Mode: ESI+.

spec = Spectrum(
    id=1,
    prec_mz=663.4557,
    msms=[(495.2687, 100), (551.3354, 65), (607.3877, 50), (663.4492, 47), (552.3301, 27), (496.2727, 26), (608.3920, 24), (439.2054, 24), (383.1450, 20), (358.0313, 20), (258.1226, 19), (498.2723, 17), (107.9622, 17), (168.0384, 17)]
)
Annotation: Best ion formula, uncertain: C42H64O4P+. Much of the strong signal is not assigned to this ion. Retention 11.1 min.

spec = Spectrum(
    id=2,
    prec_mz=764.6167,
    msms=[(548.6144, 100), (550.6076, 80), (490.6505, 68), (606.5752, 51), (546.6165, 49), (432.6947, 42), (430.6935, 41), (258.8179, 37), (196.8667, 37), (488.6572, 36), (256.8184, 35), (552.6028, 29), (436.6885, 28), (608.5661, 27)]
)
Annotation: Best ion formula, uncertain: C42H87NO8P+. Much of the strong signal is not assigned to this ion. Retention 11.0 min.

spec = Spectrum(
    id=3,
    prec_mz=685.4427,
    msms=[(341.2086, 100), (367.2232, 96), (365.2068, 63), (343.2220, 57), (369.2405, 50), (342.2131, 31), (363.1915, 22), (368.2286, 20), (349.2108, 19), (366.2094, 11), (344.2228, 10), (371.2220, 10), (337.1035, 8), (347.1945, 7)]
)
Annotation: Possibly a dimer of the ion at 343.2220. Formula candidates: C39H61N2O8+, score 0.09. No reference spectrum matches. Retention 6.6 min.

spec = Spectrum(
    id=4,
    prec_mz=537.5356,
    msms=[(282.2783, 100, "C18H36NO+"), (299.3061, 29, "C18H39N2O+"), (281.2939, 17, "C18H37N2+"), (283.2819, 17), (300.3106, 11), (283.3200, 6), (284.2893, 5), (254.2462, 5), (198.8625, 4), (537.5322, 4, "C34H69N2O2+ precursor"), (196.8616, 4), (101.0329, 3), (81.0499, 3), (165.1281, 3)]
)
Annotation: Ion C34H69N2O2+, likely [M+H]+ of C34H68N2O2; structure open. This scan alone may not settle the call. Retention 12.2 min.
Possible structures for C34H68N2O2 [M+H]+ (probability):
  0.28 N-[2-(hexadecanoylamino)ethyl]hexadecanamide, CCCCCCCCCCCCCCCC(=O)NCCNC(=O)CCCCCCCCCCCCCCC
  0.04 2-hexyl-N-[2-(2-hexyldecanoylamino)ethyl]decanamide, CCCCCCCCC(CCCCCC)C(=O)NCCNC(=O)C(CCCCCC)CCCCCCCC
  0.68 not listed

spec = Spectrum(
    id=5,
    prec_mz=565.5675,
    msms=[(282.2785, 100, "C18H36NO+"), (310.3101, 69, "C20H40NO+"), (311.3122, 32), (283.2790, 23), (281.2936, 18), (299.3030, 18), (327.3356, 17, "C20H43N2O+"), (309.3268, 14, "C20H41N2+"), (300.3060, 10), (282.3280, 7), (327.3831, 7), (83.8715, 6), (240.1827, 6), (164.9190, 6)]
)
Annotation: [M+H]+ of C36H72N2O2; probably N-[2-(hexadecanoylamino)ethyl]octadecanamide, CCCCCCCCCCCCCCCCCC(=O)NCCNC(=O)CCCCCCCCCCCCCCC or a near isomer. Class: Fatty Acyls. This scan alone may not settle the call. Retention 10.5 min.
Possible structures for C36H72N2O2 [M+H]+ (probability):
  0.73 N-[2-(hexadecanoylamino)ethyl]octadecanamide, CCCCCCCCCCCCCCCCCC(=O)NCCNC(=O)CCCCCCCCCCCCCCC
  0.27 not listed

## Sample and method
Organism listed for the study: Porites
Instrument: maXis
Study design: Metabolomics of coral and algal interface samples, with Porites coral listed as the organism. Blanks and pooled QC runs are included.
Method: maXis QTOF
Data set: Coral Interface Metabolomics
